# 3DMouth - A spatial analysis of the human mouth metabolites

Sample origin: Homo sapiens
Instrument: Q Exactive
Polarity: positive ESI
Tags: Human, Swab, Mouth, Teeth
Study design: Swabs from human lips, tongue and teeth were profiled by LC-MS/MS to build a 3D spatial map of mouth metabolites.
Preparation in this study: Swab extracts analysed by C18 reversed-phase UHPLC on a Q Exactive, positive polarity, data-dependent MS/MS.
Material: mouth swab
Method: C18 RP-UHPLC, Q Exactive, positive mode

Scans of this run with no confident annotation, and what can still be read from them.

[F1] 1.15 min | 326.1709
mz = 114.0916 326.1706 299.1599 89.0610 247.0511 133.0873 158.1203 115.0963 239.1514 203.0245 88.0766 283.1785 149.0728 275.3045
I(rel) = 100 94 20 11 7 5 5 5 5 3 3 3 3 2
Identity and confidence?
Precursor loses HCN to 299.1599. By mass alone: 89.0610 C4H9O2+. Ranked ion formulas (unconfirmed): C15H24N3O5+, score 0.30. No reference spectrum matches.

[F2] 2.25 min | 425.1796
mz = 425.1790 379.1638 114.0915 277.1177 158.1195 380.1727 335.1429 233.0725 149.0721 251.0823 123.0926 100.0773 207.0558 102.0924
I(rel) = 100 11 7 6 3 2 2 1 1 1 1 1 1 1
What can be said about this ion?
By mass alone: 158.1195 C8H16NO2+, 123.0926 C7H11N2+, 100.0773 C5H10NO+. Formula: undetermined. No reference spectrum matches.

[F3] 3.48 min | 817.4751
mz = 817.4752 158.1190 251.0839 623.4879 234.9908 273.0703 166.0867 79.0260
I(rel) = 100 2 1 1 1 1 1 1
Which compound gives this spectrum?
Tentative composition C36H74NaO18+. This ion alone may not settle the call.

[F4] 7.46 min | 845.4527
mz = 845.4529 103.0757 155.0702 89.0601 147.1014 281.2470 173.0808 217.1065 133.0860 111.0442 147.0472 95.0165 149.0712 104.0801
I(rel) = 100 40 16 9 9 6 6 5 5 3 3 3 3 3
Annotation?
By mass alone: 89.0601 C4H9O2+. Often a marker: 89.0601 (polyethylene glycol unit); isomers are possible. Formula: undetermined. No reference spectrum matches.

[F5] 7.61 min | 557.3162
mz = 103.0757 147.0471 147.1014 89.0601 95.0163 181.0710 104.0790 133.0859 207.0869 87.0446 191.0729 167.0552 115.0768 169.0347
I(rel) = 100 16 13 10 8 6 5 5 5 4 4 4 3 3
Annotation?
By mass alone: 89.0601 C4H9O2+. Ranked ion formulas (unconfirmed): C29H49O8S+, score 0.13. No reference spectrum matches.

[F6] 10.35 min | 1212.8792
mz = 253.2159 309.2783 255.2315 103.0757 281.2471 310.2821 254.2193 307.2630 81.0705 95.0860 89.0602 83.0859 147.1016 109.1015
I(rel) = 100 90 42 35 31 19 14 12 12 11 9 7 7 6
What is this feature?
By mass alone: 95.0860 C7H11+, 89.0602 C4H9O2+, 83.0859 C6H11+, 81.0705 C6H9+. Formula: undetermined. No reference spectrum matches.
